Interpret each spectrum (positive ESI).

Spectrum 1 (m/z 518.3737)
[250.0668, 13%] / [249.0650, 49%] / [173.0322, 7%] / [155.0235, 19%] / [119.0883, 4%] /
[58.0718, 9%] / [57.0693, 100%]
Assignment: Ion C31H53NO3P+, likely [M+NH4]+ of C31H49O3P; structure open. Class: Benzene and substituted derivatives. RT 3.1 min.
Fragment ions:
249.0650: C13H14O3P+
57.0693: C4H9+

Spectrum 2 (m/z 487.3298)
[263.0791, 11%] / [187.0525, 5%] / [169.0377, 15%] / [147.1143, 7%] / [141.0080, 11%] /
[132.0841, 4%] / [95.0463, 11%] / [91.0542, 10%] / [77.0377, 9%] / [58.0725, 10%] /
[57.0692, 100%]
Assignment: Ion formula C30H48O3P+; adduct and structure open. Class: Benzene and substituted derivatives. A better scan would help confirm this. RT 3.1 min.
Fragment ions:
91.0542: C7H7+
77.0377: C6H5+
57.0692: C4H9+

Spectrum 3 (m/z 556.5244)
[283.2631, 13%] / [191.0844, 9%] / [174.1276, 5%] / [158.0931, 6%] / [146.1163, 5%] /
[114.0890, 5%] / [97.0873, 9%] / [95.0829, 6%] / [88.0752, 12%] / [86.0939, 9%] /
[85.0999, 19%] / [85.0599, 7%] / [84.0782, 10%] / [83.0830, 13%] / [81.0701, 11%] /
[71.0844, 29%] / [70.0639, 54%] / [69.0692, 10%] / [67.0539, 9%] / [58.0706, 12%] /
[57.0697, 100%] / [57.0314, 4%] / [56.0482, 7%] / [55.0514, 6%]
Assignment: Ion formula probably C34H70NO4+. RT 3.2 min.
Fragment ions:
283.2631: C18H35O2+
174.1276: C12H16N+
85.0999: C6H13+
81.0701: C6H9+
71.0844: C5H11+
69.0692: C5H9+
67.0539: C5H7+
57.0697: C4H9+

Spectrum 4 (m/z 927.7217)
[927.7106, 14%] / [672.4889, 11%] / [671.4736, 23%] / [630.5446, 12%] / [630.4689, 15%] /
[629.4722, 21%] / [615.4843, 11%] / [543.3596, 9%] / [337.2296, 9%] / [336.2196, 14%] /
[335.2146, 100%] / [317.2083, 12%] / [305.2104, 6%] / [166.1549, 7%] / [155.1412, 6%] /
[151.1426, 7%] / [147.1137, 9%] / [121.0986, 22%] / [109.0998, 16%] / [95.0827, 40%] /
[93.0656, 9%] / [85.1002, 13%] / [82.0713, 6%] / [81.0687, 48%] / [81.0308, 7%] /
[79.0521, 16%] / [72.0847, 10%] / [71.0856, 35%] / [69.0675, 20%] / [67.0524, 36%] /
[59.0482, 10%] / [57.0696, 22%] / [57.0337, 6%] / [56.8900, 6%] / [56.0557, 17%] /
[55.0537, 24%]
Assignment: Ion formula probably C55H100NaO9+. A better scan would help confirm this. RT 3.2 min.
Fragment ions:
543.3596: C31H52NaO6+
155.1412: C10H19O+
85.1002: C6H13+
81.0308: C3H6NaO+
71.0856: C5H11+
59.0482: C3H7O+
57.0696: C4H9+
57.0337: C3H5O+
55.0537: C4H7+

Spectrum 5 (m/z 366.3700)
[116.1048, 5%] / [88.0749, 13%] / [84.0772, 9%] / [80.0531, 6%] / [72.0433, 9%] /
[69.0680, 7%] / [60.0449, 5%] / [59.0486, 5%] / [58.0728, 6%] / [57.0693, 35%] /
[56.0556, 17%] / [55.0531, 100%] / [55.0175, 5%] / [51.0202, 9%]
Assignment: Ranked ion formulas (unconfirmed): C24H48NO+ (66% of fragment height). If right, neutral C24H47NO, [M+H]+. Under C24H48NO+: fragment formulas: 88.0749 C4H10NO+, 72.0433 C3H6NO+, 60.0449 C2H6NO+, 59.0486 C3H7O+, 57.0693 C4H9+, 55.0531 C4H7+, 55.0175 C3H3O+. RT 3.3 min.

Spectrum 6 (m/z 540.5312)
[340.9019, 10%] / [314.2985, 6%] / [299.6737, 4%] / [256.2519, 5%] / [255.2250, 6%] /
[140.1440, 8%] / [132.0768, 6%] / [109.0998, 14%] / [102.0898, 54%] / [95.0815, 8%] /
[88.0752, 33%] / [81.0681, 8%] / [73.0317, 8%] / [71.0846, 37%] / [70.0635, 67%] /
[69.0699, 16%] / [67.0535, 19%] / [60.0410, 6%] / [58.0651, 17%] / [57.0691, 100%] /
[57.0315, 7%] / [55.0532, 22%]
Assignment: Ranked ion formulas (unconfirmed): C34H70NO3+ (78% of fragment height). If right, neutral C34H69NO3, [M+H]+. Under C34H70NO3+: assigned ions: 140.1440 C9H18N+, 109.0998 C8H13+, 102.0898 C5H12NO+, 88.0752 C4H10NO+, 81.0681 C6H9+, 71.0846 C5H11+, 70.0635 C4H8N+, 69.0699 C5H9+, 67.0535 C5H7+, 58.0651 C3H8N+, 57.0691 C4H9+, 55.0532 C4H7+. RT 3.3 min.

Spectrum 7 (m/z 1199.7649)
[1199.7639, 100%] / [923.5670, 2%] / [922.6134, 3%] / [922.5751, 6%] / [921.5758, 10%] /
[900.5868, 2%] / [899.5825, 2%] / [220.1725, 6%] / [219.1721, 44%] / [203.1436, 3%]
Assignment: [M+Na]+ of C73H108O12, probably Antioxidant 1010, CC(C)(C)c1cc(CCC(=O)OCC(COC(=O)CCc2cc(C(C)(C)C)c(O)c(C(C)(C)C)c2)(COC(=O)CCc2cc(C(C)(C)C)c(O)c(C(C)(C)C)c2)COC(=O)CCc2cc(C(C)(C)C)c(O)c(C(C)(C)C)c2)cc(C(C)(C)C)c1O. Class: Carboxylic acids and derivatives. RT 3.3 min.
Fragment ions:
1199.7639: C73H108NaO12+ (precursor)
203.1436: C14H19O+
Chance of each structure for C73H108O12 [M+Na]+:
Antioxidant 1010, CC(C)(C)c1cc(CCC(=O)OCC(COC(=O)CCc2cc(C(C)(C)C)c(O)c(C(C)(C)C)c2)(COC(=O)CCc2cc(C(C)(C)C)c(O)c(C(C)(C)C)c2)COC(=O)CCc2cc(C(C)(C)C)c(O)c(C(C)(C)C)c2)cc(C(C)(C)C)c1O (88%)
not listed (12%)

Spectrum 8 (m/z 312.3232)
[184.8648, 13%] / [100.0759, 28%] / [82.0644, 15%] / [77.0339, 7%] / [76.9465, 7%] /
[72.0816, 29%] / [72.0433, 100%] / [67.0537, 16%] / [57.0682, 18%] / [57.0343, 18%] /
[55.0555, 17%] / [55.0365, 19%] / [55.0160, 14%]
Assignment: Ion C20H42NO+, likely [M+H]+ of C20H41NO; structure open. Class: Fatty Acyls. RT 3.4 min.
Fragment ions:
100.0759: C5H10NO+
82.0644: C5H8N+
72.0816: C4H10N+
72.0433: C3H6NO+
67.0537: C5H7+
57.0682: C4H9+
57.0343: C3H5O+
55.0555: C4H7+

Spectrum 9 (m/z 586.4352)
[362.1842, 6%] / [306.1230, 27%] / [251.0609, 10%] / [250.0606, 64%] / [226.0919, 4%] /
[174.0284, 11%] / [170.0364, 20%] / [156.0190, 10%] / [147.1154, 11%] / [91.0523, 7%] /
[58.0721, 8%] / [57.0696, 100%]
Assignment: Ion formula probably C36H61NO3P+. RT 3.5 min.
Fragment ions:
362.1842: C20H29NO3P+
306.1230: C16H21NO3P+
250.0606: C12H13NO3P+
147.1154: C11H15+
57.0696: C4H9+

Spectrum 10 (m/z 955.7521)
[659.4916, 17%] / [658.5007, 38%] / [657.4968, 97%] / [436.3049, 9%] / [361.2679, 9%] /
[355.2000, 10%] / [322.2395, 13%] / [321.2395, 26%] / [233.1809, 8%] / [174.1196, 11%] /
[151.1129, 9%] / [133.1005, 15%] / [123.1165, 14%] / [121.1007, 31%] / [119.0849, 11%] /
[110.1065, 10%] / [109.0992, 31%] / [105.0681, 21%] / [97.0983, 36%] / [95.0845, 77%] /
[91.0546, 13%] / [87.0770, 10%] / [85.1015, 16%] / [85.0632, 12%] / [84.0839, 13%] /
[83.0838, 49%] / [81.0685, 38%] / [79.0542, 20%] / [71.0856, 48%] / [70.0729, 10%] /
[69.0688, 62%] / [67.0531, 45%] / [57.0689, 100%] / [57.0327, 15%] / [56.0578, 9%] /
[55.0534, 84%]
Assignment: Ion C57H104NaO9+, likely [M+Na]+ of C57H104O9; structure open. Class: Glycerolipids. A better scan would help confirm this. RT 3.5 min.
Fragment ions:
659.4916: C40H67O7+
657.4968: C37H69O9+
361.2679: C21H38NaO3+
133.1005: C10H13+
123.1165: C9H15+
121.1007: C9H13+
119.0849: C9H11+
91.0546: C7H7+
85.1015: C6H13+
85.0632: C5H9O+
83.0838: C6H11+
79.0542: C6H7+
71.0856: C5H11+
69.0688: C5H9+
57.0689: C4H9+
57.0327: C3H5O+
55.0534: C4H7+

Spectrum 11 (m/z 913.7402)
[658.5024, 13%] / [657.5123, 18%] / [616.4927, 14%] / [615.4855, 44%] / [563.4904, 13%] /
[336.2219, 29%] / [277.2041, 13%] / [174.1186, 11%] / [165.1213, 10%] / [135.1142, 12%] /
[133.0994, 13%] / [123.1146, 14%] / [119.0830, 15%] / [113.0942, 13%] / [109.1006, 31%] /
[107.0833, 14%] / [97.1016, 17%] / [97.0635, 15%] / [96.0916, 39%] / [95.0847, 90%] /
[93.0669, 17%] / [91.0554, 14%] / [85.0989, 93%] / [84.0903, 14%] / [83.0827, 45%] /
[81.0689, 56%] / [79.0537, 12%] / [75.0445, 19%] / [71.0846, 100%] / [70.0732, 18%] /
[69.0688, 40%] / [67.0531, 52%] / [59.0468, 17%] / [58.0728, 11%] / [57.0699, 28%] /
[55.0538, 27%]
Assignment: Ion formula probably C55H102NaO8+. RT 3.5 min.
Fragment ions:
615.4855: C35H67O8+
563.4904: C32H67O7+
113.0942: C7H13O+
109.1006: C8H13+
97.1016: C7H13+
95.0847: C7H11+
91.0554: C7H7+
81.0689: C6H9+
79.0537: C6H7+
75.0445: C3H7O2+
71.0846: C5H11+
69.0688: C5H9+
57.0699: C4H9+
55.0538: C4H7+

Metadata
Source: Antarctic bacteria
Acquired on: Agilent QTOF
Study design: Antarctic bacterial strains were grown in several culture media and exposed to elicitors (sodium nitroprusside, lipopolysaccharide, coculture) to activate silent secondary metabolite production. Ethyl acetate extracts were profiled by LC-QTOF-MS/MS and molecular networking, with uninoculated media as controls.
Treatment: lipopolysaccharide (LPS)
Medium: ISP4
Project: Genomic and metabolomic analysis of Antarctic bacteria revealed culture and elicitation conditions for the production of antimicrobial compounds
Keywords: Metabolome, Antarctic, Bacteria
